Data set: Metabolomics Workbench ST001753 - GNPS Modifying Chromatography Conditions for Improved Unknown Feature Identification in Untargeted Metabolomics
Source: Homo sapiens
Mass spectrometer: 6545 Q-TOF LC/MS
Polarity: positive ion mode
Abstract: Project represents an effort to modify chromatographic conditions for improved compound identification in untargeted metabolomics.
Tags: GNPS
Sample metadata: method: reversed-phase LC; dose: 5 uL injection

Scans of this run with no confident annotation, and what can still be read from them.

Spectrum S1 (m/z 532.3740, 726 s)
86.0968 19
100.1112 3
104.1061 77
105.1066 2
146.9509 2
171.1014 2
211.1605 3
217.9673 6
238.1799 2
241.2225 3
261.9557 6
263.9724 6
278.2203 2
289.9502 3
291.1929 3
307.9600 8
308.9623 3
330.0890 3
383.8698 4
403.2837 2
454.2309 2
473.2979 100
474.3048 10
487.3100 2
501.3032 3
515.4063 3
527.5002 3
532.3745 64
Small ions: 104.1061 C5H14NO+, 86.0968 C5H12N+. Possible markers: 104.1061 (choline), 86.0968 (leucine or isoleucine immonium). No confident formula. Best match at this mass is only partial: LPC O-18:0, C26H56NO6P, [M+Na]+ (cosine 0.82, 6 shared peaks).

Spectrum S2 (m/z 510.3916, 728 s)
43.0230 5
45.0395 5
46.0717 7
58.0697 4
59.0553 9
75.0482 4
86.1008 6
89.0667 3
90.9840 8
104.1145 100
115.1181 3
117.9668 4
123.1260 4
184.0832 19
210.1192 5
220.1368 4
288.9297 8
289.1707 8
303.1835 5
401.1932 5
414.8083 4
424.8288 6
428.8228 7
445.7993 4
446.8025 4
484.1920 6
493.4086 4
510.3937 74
Best ion formula, uncertain: C26H57NO6P+. Much of the strong signal is not assigned to this ion.

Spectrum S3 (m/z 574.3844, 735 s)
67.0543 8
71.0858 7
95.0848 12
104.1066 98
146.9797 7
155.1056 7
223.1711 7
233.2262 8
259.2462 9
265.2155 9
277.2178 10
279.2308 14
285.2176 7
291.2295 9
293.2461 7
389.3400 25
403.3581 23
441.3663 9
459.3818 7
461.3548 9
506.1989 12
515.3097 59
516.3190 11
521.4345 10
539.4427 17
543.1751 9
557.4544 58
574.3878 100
Neutral losses: C3H9N to 515.3097. Small ions: 104.1066 C5H14NO+, 95.0848 C7H11+, 71.0858 C5H11+, 67.0543 C5H7+. Possible markers: 104.1066 (choline). No confident formula. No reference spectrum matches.

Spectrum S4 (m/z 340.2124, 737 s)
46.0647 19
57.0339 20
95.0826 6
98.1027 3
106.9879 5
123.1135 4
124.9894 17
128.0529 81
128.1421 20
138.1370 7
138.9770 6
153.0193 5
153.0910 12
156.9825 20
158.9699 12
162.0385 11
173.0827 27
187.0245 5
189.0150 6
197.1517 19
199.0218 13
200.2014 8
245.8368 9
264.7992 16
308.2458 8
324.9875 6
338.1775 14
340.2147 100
Small ions: 57.0339 C3H5O+, 46.0647 C2H8N+. No confident formula. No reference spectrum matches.

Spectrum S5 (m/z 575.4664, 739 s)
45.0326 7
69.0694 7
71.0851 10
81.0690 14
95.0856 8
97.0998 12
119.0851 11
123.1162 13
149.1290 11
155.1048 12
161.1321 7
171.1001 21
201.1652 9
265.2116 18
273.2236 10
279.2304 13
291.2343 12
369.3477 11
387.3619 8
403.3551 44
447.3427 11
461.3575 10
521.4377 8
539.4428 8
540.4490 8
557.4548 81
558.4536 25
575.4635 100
Best ion formula, uncertain: C36H63O5+.
Fragment ions: 45.0326 C2H5O+; 69.0694 C5H9+; 71.0851 C5H11+; 81.0690 C6H9+; 95.0856 C7H11+; 119.0851 C9H11+; 123.1162 C9H15+; 161.1321 C12H17+; 279.2304 C18H31O2+; 387.3619 C27H47O+ (loss of C9H16O4); 403.3551 C27H47O2+ (loss of C9H16O3); 539.4428 C36H59O3+ (loss of 2 H2O); 557.4548 C36H61O4+ (loss of H2O); 575.4635 C36H63O5+ precursor

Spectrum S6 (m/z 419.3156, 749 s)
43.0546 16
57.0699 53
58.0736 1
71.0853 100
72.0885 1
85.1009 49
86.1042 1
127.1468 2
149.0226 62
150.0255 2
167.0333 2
Likely formula C26H42O4 ([M+H]+, ion C26H43O4+). Class: Benzene and substituted derivatives.
Structure candidates for C26H42O4 [M+H]+, most likely first: Diisononyl phthalate, CC(C)CCCCCCOC(=O)c1ccccc1C(=O)OCCCCCCC(C)C, p=30%; Bis(3,5,5-trimethylhexyl) phthalate, CC(CCOC(=O)c1ccccc1C(=O)OCCC(C)CC(C)(C)C)CC(C)(C)C, p=5%; bis(2,4-dimethylheptyl) benzene-1,2-dicarboxylate, CCCC(C)CC(C)COC(=O)c1ccccc1C(=O)OCC(C)CC(C)CCC, p=3%; something else, p=62%
Fragment ions: 43.0546 C3H7+; 57.0699 C4H9+; 71.0853 C5H11+; 85.1009 C6H13+; 149.0226 C8H5O3+

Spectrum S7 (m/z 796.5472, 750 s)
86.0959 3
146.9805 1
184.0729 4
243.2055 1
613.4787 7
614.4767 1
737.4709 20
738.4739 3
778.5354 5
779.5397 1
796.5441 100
A weak lead: PC 36:5;O, C44H78NO9P, [M+H]+. Another ion of the same compound would help confirm this.
Fragment ions: 86.0959 C5H12N+; 184.0729 C5H15NO4P+; 737.4709 C41H70O9P+ (loss of C3H9N); 778.5354 C44H77NO8P+ (loss of H2O); 796.5441 C44H79NO9P+ precursor

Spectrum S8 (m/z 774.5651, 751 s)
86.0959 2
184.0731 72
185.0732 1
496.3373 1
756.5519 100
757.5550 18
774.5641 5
Likely formula C42H80NO9P ([M+H]+, ion C42H81NO9P+). Class: Glycerophospholipids.
Fragment ions: 184.0731 C5H15NO4P+; 756.5519 C42H79NO8P+ (loss of H2O); 774.5641 C42H81NO9P+ precursor
